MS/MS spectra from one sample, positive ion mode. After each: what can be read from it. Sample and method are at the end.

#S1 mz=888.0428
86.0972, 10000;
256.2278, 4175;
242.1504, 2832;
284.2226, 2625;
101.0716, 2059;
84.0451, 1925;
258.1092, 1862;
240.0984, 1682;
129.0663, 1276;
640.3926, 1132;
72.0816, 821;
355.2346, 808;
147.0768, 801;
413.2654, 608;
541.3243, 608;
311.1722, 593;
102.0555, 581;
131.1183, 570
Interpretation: By mass alone: 147.0768 C5H11N2O3+, 131.1183 C6H15N2O+, 129.0663 C5H9N2O2+, 102.0555 C4H8NO2+, 101.0716 C4H9N2O+, 86.0972 C5H12N+, 84.0451 C4H6NO+. Formula: undetermined. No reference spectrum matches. Elutes at 21.0 min.

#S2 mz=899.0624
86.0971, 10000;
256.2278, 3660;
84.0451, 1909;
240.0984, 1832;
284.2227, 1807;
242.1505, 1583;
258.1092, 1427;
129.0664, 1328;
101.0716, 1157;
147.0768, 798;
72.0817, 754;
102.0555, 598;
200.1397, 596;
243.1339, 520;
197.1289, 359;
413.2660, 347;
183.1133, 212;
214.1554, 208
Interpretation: By mass alone: 147.0768 C5H11N2O3+, 129.0664 C5H9N2O2+, 102.0555 C4H8NO2+, 101.0716 C4H9N2O+, 86.0971 C5H12N+, 84.0451 C4H6NO+. Formula: undetermined. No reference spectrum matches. Elutes at 21.0 min.

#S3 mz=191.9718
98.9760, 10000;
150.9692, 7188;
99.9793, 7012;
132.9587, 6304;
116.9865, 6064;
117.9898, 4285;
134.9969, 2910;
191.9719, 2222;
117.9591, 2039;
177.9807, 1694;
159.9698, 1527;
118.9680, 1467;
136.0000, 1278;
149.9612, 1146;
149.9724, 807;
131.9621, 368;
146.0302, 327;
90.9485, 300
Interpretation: Likely inorganic or metal-containing ion. Estimated probability 0.80. Elutes at 21.0 min.

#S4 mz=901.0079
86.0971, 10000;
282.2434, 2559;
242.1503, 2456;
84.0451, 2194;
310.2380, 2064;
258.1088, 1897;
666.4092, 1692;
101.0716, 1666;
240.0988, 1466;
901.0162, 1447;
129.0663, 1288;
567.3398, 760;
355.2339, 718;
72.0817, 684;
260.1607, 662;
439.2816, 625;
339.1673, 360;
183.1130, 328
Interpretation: By mass alone: 129.0663 C5H9N2O2+, 101.0716 C4H9N2O+, 86.0971 C5H12N+, 84.0451 C4H6NO+. Formula: undetermined. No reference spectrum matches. Elutes at 21.0 min.

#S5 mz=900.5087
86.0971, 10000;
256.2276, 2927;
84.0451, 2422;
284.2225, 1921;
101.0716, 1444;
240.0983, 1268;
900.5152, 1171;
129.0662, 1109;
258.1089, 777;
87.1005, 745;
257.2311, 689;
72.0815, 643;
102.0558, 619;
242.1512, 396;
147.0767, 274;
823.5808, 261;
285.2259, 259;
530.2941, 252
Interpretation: By mass alone: 129.0662 C5H9N2O2+, 102.0558 C4H8NO2+, 101.0716 C4H9N2O+, 86.0971 C5H12N+, 84.0451 C4H6NO+. Formula: undetermined. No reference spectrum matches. Elutes at 21.0 min.

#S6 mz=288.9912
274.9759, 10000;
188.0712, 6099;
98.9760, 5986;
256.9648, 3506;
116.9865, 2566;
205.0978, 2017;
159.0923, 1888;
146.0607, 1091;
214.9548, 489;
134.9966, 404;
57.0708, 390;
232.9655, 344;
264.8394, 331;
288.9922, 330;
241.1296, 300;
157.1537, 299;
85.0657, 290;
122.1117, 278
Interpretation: Likely inorganic or metal-containing ion. Estimated probability 0.80. Elutes at 21.0 min.

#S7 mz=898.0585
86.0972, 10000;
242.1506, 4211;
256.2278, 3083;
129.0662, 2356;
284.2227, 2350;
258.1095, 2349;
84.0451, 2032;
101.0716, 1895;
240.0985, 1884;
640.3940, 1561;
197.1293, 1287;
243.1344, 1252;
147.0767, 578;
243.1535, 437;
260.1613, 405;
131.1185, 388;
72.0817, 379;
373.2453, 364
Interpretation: By mass alone: 147.0767 C5H11N2O3+, 129.0662 C5H9N2O2+, 101.0716 C4H9N2O+, 86.0972 C5H12N+, 84.0451 C4H6NO+. Formula: undetermined. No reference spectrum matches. Elutes at 21.1 min.

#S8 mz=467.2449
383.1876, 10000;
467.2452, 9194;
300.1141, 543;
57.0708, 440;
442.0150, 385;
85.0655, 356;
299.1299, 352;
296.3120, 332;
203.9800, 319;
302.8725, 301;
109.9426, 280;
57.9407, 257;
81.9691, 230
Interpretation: Best ion formula, uncertain: C29H31N4O2+. Estimated probability 0.66. Elutes at 21.1 min.
Chance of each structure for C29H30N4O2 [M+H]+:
  c1cncc(Cc2nc(-c3cccc(OCC4CCCO4)c3)n(-c3cccc4c3CCCC4)n2)c1 (24%)
  CCCc1c(Cc2cccc(-c3ccccc3)c2C#N)c(=O)n(C2CCOCC2)c2cc(C)nn12 (7%)
  N#Cc1ccc2c(c1)c(-c1ccc3cc(OCCN4CCCC4)ccc3c1)nn2C1CCCCO1 (5%)
  Cc1ccccc1-c1cccc(CCNC(=O)c2ccc3cnc(NC4CCOCC4)cc3n2)c1 (3%)
  CC(=O)N1CCc2c(c(-c3cccc4cc(-c5ccc(C)cc5)ncc34)nn2C2CCOCC2)C1 (3%)
  other (58%)
Peaks:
  m/z 467.2452 precursor
  m/z 383.1876 C24H23N4O+ loss of C5H8O
  m/z 300.1141 C19H14N3O+
  m/z 57.0708 C4H9+

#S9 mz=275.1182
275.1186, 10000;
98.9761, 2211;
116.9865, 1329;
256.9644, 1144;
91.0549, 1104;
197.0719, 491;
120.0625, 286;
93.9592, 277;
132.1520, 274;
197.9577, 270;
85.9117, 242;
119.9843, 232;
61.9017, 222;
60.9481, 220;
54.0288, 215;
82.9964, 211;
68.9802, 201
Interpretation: Precursor loses C6H6 to 197.0719. By mass alone: 91.0549 C7H7+. Formula: undetermined. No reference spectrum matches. Elutes at 21.1 min.

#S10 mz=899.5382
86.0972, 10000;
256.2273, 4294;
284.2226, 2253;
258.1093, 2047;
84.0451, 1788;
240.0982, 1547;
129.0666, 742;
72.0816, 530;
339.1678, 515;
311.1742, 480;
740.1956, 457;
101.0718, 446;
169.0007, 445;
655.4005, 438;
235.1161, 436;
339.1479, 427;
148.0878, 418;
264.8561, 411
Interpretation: By mass alone: 129.0666 C5H9N2O2+, 86.0972 C5H12N+, 84.0451 C4H6NO+. Formula: undetermined. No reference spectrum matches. Elutes at 21.2 min.

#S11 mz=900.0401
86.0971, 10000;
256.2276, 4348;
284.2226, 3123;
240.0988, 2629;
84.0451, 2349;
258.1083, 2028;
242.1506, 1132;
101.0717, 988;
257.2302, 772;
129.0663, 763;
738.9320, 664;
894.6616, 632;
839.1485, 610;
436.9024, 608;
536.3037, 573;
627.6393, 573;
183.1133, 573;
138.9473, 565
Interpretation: By mass alone: 129.0663 C5H9N2O2+, 101.0717 C4H9N2O+, 86.0971 C5H12N+, 84.0451 C4H6NO+. Formula: undetermined. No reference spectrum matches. Elutes at 21.2 min.

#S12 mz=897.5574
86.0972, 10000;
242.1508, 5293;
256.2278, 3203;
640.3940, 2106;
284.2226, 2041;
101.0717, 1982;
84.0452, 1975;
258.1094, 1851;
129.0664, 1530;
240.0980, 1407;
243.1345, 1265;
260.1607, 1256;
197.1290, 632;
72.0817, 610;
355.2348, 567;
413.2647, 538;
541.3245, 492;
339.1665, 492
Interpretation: By mass alone: 129.0664 C5H9N2O2+, 101.0717 C4H9N2O+, 86.0972 C5H12N+, 84.0452 C4H6NO+. Formula: undetermined. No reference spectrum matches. Elutes at 21.2 min.

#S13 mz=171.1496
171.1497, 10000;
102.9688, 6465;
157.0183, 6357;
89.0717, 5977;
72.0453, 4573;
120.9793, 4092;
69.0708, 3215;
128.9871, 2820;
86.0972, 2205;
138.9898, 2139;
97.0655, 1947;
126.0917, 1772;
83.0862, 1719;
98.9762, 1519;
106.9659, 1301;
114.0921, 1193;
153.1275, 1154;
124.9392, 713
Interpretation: Best ion formula, uncertain: C9H19N2O+. Elutes at 21.3 min.

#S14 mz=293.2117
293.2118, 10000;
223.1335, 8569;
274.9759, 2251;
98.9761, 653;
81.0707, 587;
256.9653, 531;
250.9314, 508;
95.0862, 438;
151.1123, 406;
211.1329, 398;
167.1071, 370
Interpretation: Best ion formula, uncertain: C18H29O3+. This spectrum alone may not be enough to confirm it. Estimated probability 0.54. Elutes at 21.4 min.
Peaks:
  m/z 293.2118 precursor
  m/z 223.1335 C13H19O3+ loss of C5H10
  m/z 211.1329 C12H19O3+ loss of C6H10
  m/z 167.1071 C10H15O2+
  m/z 151.1123 C10H15O+
  m/z 95.0862 C7H11+
  m/z 81.0707 C6H9+

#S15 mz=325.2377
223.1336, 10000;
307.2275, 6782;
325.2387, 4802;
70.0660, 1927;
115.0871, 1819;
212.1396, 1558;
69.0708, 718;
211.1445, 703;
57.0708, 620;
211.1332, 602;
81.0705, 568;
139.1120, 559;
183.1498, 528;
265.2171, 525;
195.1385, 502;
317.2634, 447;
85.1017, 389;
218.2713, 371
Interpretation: Precursor loses H2O to 307.2275. By mass alone: 139.1120 C9H15O+, 115.0871 C5H11N2O+, 81.0705 C6H9+. Formula: undetermined. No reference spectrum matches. Elutes at 21.4 min.

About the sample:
Species: Pseudomonas plecoglossicida
MS platform: Q Exactive
Preparation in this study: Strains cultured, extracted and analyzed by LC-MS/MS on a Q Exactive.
Study design: Soil bacterial isolates from a citizen-science antibiotic discovery project were grown and extracted for LC-MS/MS. The dataset was used to mine non-ribosomal peptides by matching spectra to genomes. Runs are one per strain plus blanks or controls, with no treatment groups.
Strain: YNA158
Dataset: Tiny Earth JGI strains Batch 1
